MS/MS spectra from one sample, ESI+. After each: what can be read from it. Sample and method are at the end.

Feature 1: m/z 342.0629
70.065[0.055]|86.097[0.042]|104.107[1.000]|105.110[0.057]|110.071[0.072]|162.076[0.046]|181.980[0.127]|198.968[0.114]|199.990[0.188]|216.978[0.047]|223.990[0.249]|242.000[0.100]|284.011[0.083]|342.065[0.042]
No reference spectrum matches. No confident formula. By mass alone: 104.107 C5H14NO+, 70.065 C4H8N+. Commonly read as 104.107 (choline), though other structures fit. It comes off at 20 s.

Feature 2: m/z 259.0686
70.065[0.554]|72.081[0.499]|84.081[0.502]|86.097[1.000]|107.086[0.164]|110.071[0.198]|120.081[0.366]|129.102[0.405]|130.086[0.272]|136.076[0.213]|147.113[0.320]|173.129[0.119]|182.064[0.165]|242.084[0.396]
Composition C11H12N2NaO4+; not identified further. Another ion of the same compound would help confirm this. It comes off at 93 s.

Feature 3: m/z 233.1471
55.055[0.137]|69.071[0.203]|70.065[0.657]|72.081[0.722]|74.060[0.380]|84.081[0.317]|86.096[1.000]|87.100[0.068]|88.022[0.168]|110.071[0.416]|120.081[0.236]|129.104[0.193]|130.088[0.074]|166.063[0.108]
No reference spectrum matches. No confident formula. It comes off at 87 s.

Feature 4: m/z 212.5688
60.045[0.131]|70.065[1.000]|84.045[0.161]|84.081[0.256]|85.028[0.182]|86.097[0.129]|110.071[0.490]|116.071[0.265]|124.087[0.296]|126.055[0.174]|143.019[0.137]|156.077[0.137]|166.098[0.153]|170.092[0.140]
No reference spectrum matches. No confident formula. It comes off at 24 s.

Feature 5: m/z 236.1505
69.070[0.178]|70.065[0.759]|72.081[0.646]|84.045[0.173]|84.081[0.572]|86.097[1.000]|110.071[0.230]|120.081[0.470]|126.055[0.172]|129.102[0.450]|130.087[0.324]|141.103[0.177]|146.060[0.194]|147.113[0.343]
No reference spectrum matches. No confident formula. By mass alone: 86.097 C5H12N+, 72.081 C4H10N+, 70.065 C4H8N+. Commonly read as 86.097 (leucine or isoleucine immonium), 70.065 (proline immonium), though other structures fit. It comes off at 34 s.

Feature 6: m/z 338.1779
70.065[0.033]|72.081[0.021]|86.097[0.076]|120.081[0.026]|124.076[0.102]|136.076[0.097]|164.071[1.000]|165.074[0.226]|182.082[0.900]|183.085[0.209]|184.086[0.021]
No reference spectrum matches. Ranked ion formulas (unconfirmed): C18H28NO3S+ (88% of fragment height). If right, neutral C18H27NO3S, [M+H]+. By mass alone: 86.097 C5H12N+. It comes off at 163 s.

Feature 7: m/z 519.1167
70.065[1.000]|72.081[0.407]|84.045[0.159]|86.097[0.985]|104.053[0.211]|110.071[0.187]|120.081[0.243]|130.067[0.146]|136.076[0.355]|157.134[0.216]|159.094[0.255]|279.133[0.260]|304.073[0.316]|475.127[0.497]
Likely formula C20H24N4O9S ([M+Na]+, ion C20H24N4NaO9S+). Likely class: Carboxylic acids and derivatives. Another ion of the same compound would help confirm this. Estimated probability 0.73. It comes off at 138 s.

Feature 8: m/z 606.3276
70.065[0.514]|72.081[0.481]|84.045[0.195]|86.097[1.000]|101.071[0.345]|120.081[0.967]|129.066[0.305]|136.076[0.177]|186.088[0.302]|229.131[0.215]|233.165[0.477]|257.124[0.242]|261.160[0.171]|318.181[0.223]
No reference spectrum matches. No confident formula. By mass alone: 120.081 C8H10N+, 86.097 C5H12N+, 70.065 C4H8N+. Commonly read as 120.081 (phenylalanine immonium), 86.097 (leucine or isoleucine immonium), 70.065 (proline immonium), though other structures fit. It comes off at 128 s.

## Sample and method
Species: Mus musculus
MS platform: Q-Exactive
Preparation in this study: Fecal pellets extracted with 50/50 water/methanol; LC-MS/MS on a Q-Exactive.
Latitude and longitude as deposited: 32.84 N, 117.26 W
Genotype: LDLR knockout
Time: collection 3
Treatment: room air control
Setting: On counter
Extract: 50/50 water/methanol
Cage: 7
Dose: 6 weeks
Material: feces
Medium: high-fat diet
Project: Mouse Fecal Metabolites
